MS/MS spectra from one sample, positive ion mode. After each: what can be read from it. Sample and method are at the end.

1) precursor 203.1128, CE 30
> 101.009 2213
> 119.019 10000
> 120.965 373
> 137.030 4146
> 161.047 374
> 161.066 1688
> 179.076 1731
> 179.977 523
Likely magnesium adduct ion: MgC8H19O4+. (p = 0.80). RT = 1.5 min

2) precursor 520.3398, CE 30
> 86.097 640 C5H12N+
> 184.073 10000 C5H15NO4P+
Probably LPC 18:2, C26H50NO7P, as [M+H]+. (p = 0.84). RT = 1.5 min

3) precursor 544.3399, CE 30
> 78.106 405
> 78.895 440
> 86.097 1073 C5H12N+
> 103.062 430
> 178.013 526
> 184.073 10000 C5H15NO4P+
> 291.998 544
> 368.290 503
> 430.345 487 C24H49NO3P+ (loss of C4H2O4)
Probably LPC 20:4, C28H50NO7P, as [M+H]+. (p = 0.74). RT = 1.5 min

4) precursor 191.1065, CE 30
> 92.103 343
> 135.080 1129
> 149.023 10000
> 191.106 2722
The ion is C12H15O2+. Another ion of the same compound would help confirm this. Much of the strong signal is not assigned to this ion. The spectrum may be mixed. RT = 1.5 min

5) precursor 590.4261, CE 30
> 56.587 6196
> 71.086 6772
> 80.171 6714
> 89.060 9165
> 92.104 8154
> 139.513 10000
Tentative composition C31H60NO9+. Much of the strong signal is not assigned to this ion. RT = 1.5 min

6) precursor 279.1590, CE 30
> 57.071 1487 C4H9+
> 82.883 328
> 92.103 484
> 98.976 1691
> 105.133 407
> 116.986 1298
> 149.023 10000 C8H5O3+ (loss of C8H18O)
> 175.048 346
> 176.985 451
> 177.043 533
> 184.893 403
Tentatively MEHP, CCCCC(CC)COC(=O)c1ccccc1C(=O)O (C16H22O4, [M+H]+). Likely class: Benzene and substituted derivatives. (p = 0.54). RT = 1.5 min.
Candidates for C16H22O4 [M+H]+, with the chance of each: MEHP, CCCCC(CC)COC(=O)c1ccccc1C(=O)O, p=54%; Dibutyl phthalate, CCCCOC(=O)c1ccccc1C(=O)OCCCC, p=8%; Octyl hydrogen phthalate, CCCCCCCCOC(=O)c1ccccc1C(=O)O, p=6%; Diisobutyl phthalate, CC(C)COC(=O)c1ccccc1C(=O)OCC(C)C, p=4%; other, p=28%

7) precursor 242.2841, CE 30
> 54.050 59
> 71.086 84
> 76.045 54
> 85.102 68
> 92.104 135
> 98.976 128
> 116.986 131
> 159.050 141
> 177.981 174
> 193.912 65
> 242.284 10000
The ion is C16H36N+. RT = 1.5 min

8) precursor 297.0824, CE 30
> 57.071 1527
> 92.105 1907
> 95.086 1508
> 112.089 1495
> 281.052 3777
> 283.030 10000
Likely metal adduct ion. A better scan would help confirm this. (p = 0.75). RT = 1.5 min

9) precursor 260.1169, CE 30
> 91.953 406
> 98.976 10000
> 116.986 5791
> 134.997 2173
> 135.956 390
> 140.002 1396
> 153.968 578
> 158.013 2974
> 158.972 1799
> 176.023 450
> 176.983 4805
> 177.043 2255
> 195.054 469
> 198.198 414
Likely calcium adduct ion: CaC10H22NO4+. (p = 0.93). RT = 1.5 min

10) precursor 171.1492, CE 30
> 54.902 677
> 72.045 3442 C3H6NO+ (loss of C6H13N)
> 81.070 749 C6H9+ (loss of C3H10N2O)
> 83.086 1245 C6H11+ (loss of C3H8N2O)
> 89.071 5630 C3H9N2O+ (loss of C6H10)
> 111.081 920 C7H11O+ (loss of C2H8N2)
> 171.149 10000 C9H19N2O+ (precursor)
C9H19N2O+; most likely C9H18N2O as [M+H]+. No structure assigned. (p = 0.88). RT = 1.5 min.
Candidates for C9H18N2O [M+H]+, with the chance of each: 3-Cyclohexyl-1,1-dimethylurea, CN(C)C(=O)NC1CCCCC1, p=14%; other, p=86%

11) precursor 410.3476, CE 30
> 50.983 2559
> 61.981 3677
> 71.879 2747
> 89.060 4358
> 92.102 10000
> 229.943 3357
The ion is C21H48NO6+. A better scan would help confirm this. Much of the strong signal is not assigned to this ion. RT = 1.5 min

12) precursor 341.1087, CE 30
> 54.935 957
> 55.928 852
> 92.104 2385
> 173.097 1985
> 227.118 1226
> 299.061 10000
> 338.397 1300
Likely siloxane background ion. (p = 0.95). RT = 1.5 min

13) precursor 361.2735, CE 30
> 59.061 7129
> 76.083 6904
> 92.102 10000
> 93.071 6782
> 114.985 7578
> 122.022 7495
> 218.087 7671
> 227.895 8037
Tentative composition C23H37O3+. Much of the strong signal is not assigned to this ion. RT = 1.6 min

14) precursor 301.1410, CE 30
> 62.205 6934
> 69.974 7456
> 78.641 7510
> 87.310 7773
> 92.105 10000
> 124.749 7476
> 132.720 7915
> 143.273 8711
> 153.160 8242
The ion is C16H22NaO4+. Another ion of the same compound would help confirm this. Much of the strong signal is not assigned to this ion. RT = 1.6 min

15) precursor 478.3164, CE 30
> 64.039 663
> 74.877 612
> 75.045 674 C3H7O2+
> 92.102 1586
> 92.107 1181
> 104.108 1061
> 135.080 5039 C9H11O+
> 138.943 678
> 167.826 728
> 185.778 737
> 190.204 742
> 209.117 10000 C12H17O3+
> 251.164 2834 C15H23O3+
> 337.275 1360 C21H37O3+ (loss of C6H7NO3)
Tentatively CC(C)OCC(O)COc1ccc(C(C)(C)c2ccc(OCC(O)COC(C)C)cc2)cc1 (C27H40O6, [M+NH4]+). (p = 0.57). RT = 1.6 min.
Candidates for C27H40O6 [M+NH4]+, with the chance of each: CC(C)OCC(O)COc1ccc(C(C)(C)c2ccc(OCC(O)COC(C)C)cc2)cc1, p=57%; other, p=43%

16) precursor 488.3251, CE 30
> 89.060 10000 C4H9O2+
> 92.104 5205
> 133.086 2983 C6H13O3+
> 233.875 2905
> 391.340 2937
Tentatively CCCCCCCCCCCCCCOCCOCCOCCOCCOS(=O)(=O)O or a related isomer (C22H46O8S, [M+NH4]+). Likely class: Organic sulfuric acids and derivatives. A better scan would help confirm this. (p = 0.70). RT = 1.6 min.
Candidates for C22H46O8S [M+NH4]+, with the chance of each: CCCCCCCCCCCCCCOCCOCCOCCOCCOS(=O)(=O)O, p=70%; other, p=30%

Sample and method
Source: Homo sapiens
MS platform: Thermo Q Exactive Orbitrap
Material: cultured CD34+-derived reticulocytes
Extract: MeOH:MeCN:H2O (5:3:2)
Method: lipidomics, positive mode
Title: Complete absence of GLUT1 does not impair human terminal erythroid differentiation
